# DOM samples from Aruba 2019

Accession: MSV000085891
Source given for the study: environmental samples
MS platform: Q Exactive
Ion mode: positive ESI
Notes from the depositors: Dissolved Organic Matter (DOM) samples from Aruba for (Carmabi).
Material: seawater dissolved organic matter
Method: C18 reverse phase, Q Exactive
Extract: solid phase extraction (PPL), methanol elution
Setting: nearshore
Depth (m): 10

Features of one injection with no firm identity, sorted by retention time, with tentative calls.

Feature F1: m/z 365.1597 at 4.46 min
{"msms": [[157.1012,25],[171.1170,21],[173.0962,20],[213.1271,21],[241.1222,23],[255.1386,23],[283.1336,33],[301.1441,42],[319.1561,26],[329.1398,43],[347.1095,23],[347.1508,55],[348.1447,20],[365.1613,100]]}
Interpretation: Ion C19H25O7+, likely [M+H]+ of C19H24O7; structure open.
Assigned peaks: 365.1613 C19H25O7+ precursor | 329.1398 C19H21O5+ | 301.1441 C18H21O4+ | 283.1336 C18H19O3+ | 255.1386 C17H19O2+ | 241.1222 C16H17O2+ | 213.1271 C15H17O+ | 173.0962 C12H13O+ | 171.1170 C13H15+ | 157.1012 C12H13+

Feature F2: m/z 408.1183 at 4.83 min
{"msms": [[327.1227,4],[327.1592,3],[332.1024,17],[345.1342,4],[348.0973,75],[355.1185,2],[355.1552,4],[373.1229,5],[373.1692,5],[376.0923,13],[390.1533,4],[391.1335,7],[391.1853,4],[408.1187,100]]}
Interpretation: Precursor loses CH4O to 376.0923, C2H4O2 to 348.0973.

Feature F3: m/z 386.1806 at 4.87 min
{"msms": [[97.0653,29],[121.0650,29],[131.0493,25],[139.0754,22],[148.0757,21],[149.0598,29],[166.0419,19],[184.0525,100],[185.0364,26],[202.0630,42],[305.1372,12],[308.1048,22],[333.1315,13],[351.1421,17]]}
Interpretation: The ion is C18H28NO8+. This scan alone may not settle the call.
Assigned peaks: 202.0630 C12H10O3+• | 184.0525 C12H8O2+• | 149.0598 C9H9O2+ | 139.0754 C8H11O2+ | 131.0493 C9H7O+ | 121.0650 C8H9O+ | 97.0653 C6H9O+

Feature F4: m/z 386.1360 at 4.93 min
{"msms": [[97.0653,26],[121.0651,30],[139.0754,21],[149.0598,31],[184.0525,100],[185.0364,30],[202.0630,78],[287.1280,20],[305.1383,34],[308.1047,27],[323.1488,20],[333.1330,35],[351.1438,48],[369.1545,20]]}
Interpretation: Formula candidates: C16H21FN3O7+, score 0.71. If right, neutral C16H20FN3O7, [M+H]+. If C16H21FN3O7+: main product ions: 308.1047 C14H15FN3O4+, 202.0630 C7H9FN3O3+, 185.0364 C7H6FN2O3+, 184.0525 C7H7FN3O2+, 149.0598 C9H9O2+, 139.0754 C8H11O2+, 121.0651 C8H9O+, 97.0653 C6H9O+.

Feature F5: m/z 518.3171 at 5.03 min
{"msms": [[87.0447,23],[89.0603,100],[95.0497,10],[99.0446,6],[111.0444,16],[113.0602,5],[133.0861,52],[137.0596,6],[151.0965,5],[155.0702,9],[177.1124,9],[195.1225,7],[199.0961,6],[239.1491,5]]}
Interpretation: Best ion formula, uncertain: C22H48NO12+. The call may need more than this one scan.
Chance of each structure for C22H44O12 [M+NH4]+: COC(=O)CCOCCOCCOCCOCCOCCOCCOCCOCCOCCO (18%) | COCCOCCOCCOCCOCCOCCOCCOCCOCCOCC(=O)OC (5%) | CCOC(=O)COCCOCCOCCOCCOCCOCCOCCOCCOCCO (in silico) (3%) | not listed (74%)
Assigned peaks: 239.1491 C10H23O6+ | 199.0961 C10H15O4+ | 195.1225 C8H19O5+ | 177.1124 C8H17O4+ | 155.0702 C8H11O3+ | 151.0965 C6H15O4+ | 137.0596 C8H9O2+ | 133.0861 C6H13O3+ | 113.0602 C6H9O2+ | 111.0444 C6H7O2+ | 99.0446 C5H7O2+ | 95.0497 C6H7O+ | 89.0603 C4H9O2+ | 87.0447 C4H7O2+

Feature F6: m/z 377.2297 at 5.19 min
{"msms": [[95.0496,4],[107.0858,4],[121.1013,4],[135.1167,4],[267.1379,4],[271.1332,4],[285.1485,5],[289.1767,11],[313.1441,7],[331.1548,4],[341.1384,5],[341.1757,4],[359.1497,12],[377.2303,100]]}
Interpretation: Low-mass fragments fit 135.1167 C10H15+, 121.1013 C9H13+, 107.0858 C8H11+, 95.0496 C6H7O+.

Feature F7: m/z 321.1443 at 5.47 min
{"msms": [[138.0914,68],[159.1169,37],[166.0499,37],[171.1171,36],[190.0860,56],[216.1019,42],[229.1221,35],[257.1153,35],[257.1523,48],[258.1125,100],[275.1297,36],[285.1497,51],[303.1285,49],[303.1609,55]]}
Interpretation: Low-mass fragments fit 171.1171 C13H15+, 166.0499 C8H8NO3+, 159.1169 C12H15+, 138.0914 C8H12NO+.

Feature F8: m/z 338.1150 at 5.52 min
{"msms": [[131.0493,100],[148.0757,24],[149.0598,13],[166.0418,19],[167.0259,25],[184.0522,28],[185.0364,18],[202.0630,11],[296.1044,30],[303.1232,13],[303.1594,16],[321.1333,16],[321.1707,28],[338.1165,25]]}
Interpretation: Formula candidates: C16H21NO5P+, score 0.52. If right, neutral C16H20NO5P, [M+H]+. If C16H21NO5P+: peaks explained: 296.1044 C14H19NO4P+, 202.0630 C8H13NO3P+, 185.0364 C8H10O3P+, 149.0598 C9H9O2+, 148.0757 C9H10NO+, 131.0493 C9H7O+. Precursor loses C2H2O to 296.1044.

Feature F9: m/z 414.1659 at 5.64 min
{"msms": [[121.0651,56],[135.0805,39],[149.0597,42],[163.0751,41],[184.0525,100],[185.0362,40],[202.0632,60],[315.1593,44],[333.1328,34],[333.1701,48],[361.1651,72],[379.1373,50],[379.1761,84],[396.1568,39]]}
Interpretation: Precursor loses H2O to 396.1568. Low-mass fragments fit 135.0805 C9H11O+, 121.0651 C8H9O+.

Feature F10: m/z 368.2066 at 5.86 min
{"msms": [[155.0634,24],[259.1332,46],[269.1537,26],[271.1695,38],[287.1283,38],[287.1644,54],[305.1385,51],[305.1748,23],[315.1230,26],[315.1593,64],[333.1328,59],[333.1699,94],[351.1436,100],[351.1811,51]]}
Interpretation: Ion C19H30NO6+, likely [M+NH4]+ of C19H26O6; structure open.
Assigned peaks: 351.1811 C19H27O6+ | 333.1699 C19H25O5+ | 315.1593 C19H23O4+ | 305.1748 C18H25O4+ | 305.1385 C17H21O5+ | 287.1644 C18H23O3+ | 287.1283 C17H19O4+ | 271.1695 C18H23O2+ | 269.1537 C18H21O2+ | 259.1332 C16H19O3+

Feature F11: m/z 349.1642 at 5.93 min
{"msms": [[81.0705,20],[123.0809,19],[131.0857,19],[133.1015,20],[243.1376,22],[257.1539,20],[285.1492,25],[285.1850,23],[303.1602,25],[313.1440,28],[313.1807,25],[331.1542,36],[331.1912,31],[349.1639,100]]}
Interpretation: Ion C19H25O6+, likely [M+H]+ of C19H24O6; structure open.
Assigned peaks: 349.1639 C19H25O6+ precursor | 331.1542 C19H23O5+ | 313.1440 C19H21O4+ | 303.1602 C18H23O4+ | 285.1492 C18H21O3+ | 257.1539 C17H21O2+ | 243.1376 C16H19O2+ | 133.1015 C10H13+ | 131.0857 C10H11+ | 123.0809 C8H11O+ | 81.0705 C6H9+

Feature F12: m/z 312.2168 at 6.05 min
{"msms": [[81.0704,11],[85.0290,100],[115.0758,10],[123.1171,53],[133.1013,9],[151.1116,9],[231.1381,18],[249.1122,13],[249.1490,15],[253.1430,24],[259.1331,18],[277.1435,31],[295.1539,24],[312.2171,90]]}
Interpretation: Best ion formula, uncertain: C17H30NO4+. Another ion of the same compound would help confirm this.
Assigned peaks: 312.2171 C17H30NO4+ precursor | 253.1430 C14H21O4+ | 249.1490 C15H21O3+ | 231.1381 C15H19O2+ | 151.1116 C10H15O+ | 133.1013 C10H13+ | 123.1171 C9H15+ | 115.0758 C6H11O2+ | 85.0290 C4H5O2+ | 81.0704 C6H9+

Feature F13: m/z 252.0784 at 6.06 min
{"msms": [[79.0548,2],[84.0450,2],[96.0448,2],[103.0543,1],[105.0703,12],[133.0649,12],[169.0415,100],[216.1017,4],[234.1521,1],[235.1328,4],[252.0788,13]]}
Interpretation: Best ion formula, uncertain: C13H15ClNO2+.
Assigned peaks: 252.0788 C13H15ClNO2+ precursor | 216.1017 C13H14NO2+ | 169.0415 C9H10ClO+ | 133.0649 C9H9O+ | 105.0703 C8H9+

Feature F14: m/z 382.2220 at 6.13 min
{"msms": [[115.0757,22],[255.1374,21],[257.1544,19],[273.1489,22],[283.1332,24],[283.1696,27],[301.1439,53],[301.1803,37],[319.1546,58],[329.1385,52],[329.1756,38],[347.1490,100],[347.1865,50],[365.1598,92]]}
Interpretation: Ion C20H32NO6+, likely [M+NH4]+ of C20H28O6; structure open.
Assigned peaks: 347.1865 C20H27O5+ | 329.1756 C20H25O4+ | 319.1546 C18H23O5+ | 301.1803 C19H25O3+ | 301.1439 C18H21O4+ | 283.1696 C19H23O2+ | 283.1332 C18H19O3+ | 273.1489 C17H21O3+ | 257.1544 C17H21O2+ | 115.0757 C6H11O2+

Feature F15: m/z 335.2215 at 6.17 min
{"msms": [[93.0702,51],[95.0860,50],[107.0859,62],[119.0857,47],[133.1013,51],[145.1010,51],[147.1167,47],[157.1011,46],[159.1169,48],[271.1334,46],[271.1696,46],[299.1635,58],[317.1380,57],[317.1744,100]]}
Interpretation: The ion is C20H31O4+.
Assigned peaks: 271.1696 C18H23O2+ | 159.1169 C12H15+ | 157.1011 C12H13+ | 147.1167 C11H15+ | 145.1010 C11H13+ | 133.1013 C10H13+ | 119.0857 C9H11+ | 107.0859 C8H11+ | 95.0860 C7H11+ | 93.0702 C7H9+

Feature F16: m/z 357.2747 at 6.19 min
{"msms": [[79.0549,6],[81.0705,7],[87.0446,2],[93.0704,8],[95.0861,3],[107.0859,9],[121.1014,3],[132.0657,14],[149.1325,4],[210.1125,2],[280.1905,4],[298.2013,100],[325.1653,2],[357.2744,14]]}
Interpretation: Formula candidates: C19H37N2O4+, score 0.75. If right, neutral C19H36N2O4, [M+H]+. If C19H37N2O4+: fragment formulas: 298.2013 C16H28NO4+, 280.1905 C16H26NO3+, 149.1325 C11H17+, 132.0657 C5H10NO3+, 107.0859 C8H11+, 93.0704 C7H9+, 81.0705 C6H9+, 79.0549 C6H7+. Precursor loses C3H9N to 298.2013.

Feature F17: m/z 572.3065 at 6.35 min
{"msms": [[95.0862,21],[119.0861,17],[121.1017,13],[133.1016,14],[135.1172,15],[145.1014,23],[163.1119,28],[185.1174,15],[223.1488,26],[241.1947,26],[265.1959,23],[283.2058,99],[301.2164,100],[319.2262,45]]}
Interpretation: Ion C28H46NO11+, likely [M+NH4]+ of C28H42O11; structure open.
Assigned peaks: 301.2164 C20H29O2+ | 283.2058 C20H27O+ | 265.1959 C20H25+ | 241.1947 C18H25+ | 223.1488 C17H19+ | 185.1174 C10H17O3+ | 163.1119 C11H15O+ | 145.1014 C11H13+ | 135.1172 C10H15+ | 133.1016 C10H13+ | 121.1017 C9H13+ | 119.0861 C9H11+ | 95.0862 C7H11+

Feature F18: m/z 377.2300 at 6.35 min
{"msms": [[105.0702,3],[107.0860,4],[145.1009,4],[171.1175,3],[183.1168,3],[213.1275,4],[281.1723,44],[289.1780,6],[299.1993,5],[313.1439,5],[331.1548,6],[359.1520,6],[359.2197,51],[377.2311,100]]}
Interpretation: Best ion formula, uncertain: C20H34NaO5+.
Assigned peaks: 377.2311 C20H34NaO5+ precursor | 359.2197 C20H32NaO4+ | 299.1993 C18H28NaO2+ | 289.1780 C16H26NaO3+ | 281.1723 C14H26NaO4+ | 183.1168 C14H15+ | 171.1175 C13H15+ | 145.1009 C11H13+ | 107.0860 C8H11+ | 105.0702 C8H9+

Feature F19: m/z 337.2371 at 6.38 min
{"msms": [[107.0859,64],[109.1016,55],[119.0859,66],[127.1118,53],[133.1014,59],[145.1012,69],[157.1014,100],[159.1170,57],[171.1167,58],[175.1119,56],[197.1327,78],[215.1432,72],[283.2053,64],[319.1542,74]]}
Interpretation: Ion C20H33O4+, likely [M+H]+ of C20H32O4; structure open.
Assigned peaks: 283.2053 C20H27O+ | 175.1119 C12H15O+ | 171.1167 C13H15+ | 159.1170 C12H15+ | 157.1014 C12H13+ | 145.1012 C11H13+ | 133.1014 C10H13+ | 127.1118 C8H15O+ | 119.0859 C9H11+ | 109.1016 C8H13+ | 107.0859 C8H11+

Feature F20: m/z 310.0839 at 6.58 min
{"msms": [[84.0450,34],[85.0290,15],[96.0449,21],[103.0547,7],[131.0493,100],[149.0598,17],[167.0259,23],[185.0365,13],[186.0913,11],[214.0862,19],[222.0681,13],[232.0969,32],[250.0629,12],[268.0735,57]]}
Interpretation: Best ion formula, uncertain: C15H17ClNO4+.
Assigned peaks: 268.0735 C13H15ClNO3+ | 250.0629 C13H13ClNO2+ | 232.0969 C13H14NO3+ | 222.0681 C12H13ClNO+ | 214.0862 C13H12NO2+ | 186.0913 C12H12NO+ | 185.0365 C9H10ClO2+ | 167.0259 C9H8ClO+ | 149.0598 C9H9O2+ | 131.0493 C9H7O+ | 103.0547 C8H7+ | 96.0449 C5H6NO+ | 85.0290 C4H5O2+ | 84.0450 C4H6NO+

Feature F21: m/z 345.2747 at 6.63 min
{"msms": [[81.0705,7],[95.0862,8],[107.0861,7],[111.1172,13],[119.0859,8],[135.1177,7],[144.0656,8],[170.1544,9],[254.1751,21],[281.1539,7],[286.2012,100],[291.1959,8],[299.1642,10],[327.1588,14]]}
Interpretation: Ion C18H37N2O4+, likely [M+H]+ of C18H36N2O4; structure open.
Assigned peaks: 286.2012 C15H28NO4+ | 170.1544 C10H20NO+ | 144.0656 C6H10NO3+ | 135.1177 C10H15+ | 119.0859 C9H11+ | 111.1172 C8H15+ | 107.0861 C8H11+ | 95.0862 C7H11+ | 81.0705 C6H9+

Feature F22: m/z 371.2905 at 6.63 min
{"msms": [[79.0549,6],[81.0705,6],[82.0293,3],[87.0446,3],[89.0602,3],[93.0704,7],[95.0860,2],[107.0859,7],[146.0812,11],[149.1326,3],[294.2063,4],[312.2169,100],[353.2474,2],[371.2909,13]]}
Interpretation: Best ion formula, uncertain: C20H39N2O4+.
Assigned peaks: 371.2909 C20H39N2O4+ precursor | 312.2169 C17H30NO4+ | 294.2063 C17H28NO3+ | 146.0812 C6H12NO3+ | 107.0859 C8H11+ | 93.0704 C7H9+ | 81.0705 C6H9+ | 79.0549 C6H7+

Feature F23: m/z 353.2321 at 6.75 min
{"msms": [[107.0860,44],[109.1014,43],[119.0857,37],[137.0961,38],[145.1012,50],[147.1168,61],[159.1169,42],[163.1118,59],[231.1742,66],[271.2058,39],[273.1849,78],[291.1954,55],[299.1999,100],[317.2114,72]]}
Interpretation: Ion C20H33O5+, likely [M+H]+ of C20H32O5; structure open.
Assigned peaks: 317.2114 C20H29O3+ | 291.1954 C18H27O3+ | 273.1849 C18H25O2+ | 271.2058 C19H27O+ | 231.1742 C16H23O+ | 163.1118 C11H15O+ | 159.1169 C12H15+ | 147.1168 C11H15+ | 145.1012 C11H13+ | 137.0961 C9H13O+ | 119.0857 C9H11+ | 109.1014 C8H13+ | 107.0860 C8H11+

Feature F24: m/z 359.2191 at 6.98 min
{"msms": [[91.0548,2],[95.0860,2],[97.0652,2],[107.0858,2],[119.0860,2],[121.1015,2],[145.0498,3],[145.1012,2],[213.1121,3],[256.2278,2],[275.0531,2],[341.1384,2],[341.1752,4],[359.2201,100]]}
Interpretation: Best ion formula, uncertain: C20H32NaO4+.
Assigned peaks: 359.2201 C20H32NaO4+ precursor | 213.1121 C11H17O4+ | 145.1012 C11H13+ | 145.0498 C6H9O4+ | 121.1015 C9H13+ | 119.0860 C9H11+ | 107.0858 C8H11+ | 97.0652 C6H9O+ | 95.0860 C7H11+ | 91.0548 C7H7+

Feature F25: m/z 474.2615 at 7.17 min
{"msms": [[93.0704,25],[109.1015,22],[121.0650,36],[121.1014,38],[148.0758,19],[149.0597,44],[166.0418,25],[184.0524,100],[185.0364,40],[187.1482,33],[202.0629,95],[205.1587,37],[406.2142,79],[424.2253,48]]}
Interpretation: Formula candidates: C23H41NO7P+, score 0.60. If right, neutral C23H40NO7P, [M+H]+. If C23H41NO7P+: main product ions: 424.2253 C22H35NO5P+, 406.2142 C22H33NO4P+, 205.1587 C14H21O+, 202.0629 C8H13NO3P+, 187.1482 C14H19+, 185.0364 C8H10O3P+, 149.0597 C9H9O2+, 148.0758 C9H10NO+, 121.1014 C9H13+, 121.0650 C8H9O+, 109.1015 C8H13+, 93.0704 C7H9+.

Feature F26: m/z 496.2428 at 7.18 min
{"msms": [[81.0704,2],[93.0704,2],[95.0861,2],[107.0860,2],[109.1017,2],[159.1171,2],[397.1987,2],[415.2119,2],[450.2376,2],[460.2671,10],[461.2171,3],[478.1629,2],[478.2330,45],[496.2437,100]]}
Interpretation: Precursor loses H2O to 478.2330, HCl to 460.2671.

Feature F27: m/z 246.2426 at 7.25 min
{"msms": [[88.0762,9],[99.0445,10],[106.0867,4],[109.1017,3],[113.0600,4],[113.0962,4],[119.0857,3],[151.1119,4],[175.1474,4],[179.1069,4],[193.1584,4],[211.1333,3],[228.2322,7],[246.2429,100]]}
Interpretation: Best ion formula, uncertain: C14H32NO2+.

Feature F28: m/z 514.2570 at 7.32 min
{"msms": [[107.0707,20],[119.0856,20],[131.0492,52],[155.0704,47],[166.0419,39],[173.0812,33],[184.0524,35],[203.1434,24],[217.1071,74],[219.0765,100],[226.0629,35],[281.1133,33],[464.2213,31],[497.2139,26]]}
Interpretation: Low-mass fragments fit 173.0812 C8H13O4+, 155.0704 C8H11O3+, 119.0856 C9H11+, 107.0707 C4H11O3+.

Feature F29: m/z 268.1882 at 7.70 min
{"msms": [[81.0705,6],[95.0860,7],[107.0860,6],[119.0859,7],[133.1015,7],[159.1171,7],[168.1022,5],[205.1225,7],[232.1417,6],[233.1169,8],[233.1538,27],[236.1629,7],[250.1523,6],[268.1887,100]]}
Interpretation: Precursor loses CH4O to 236.1629.
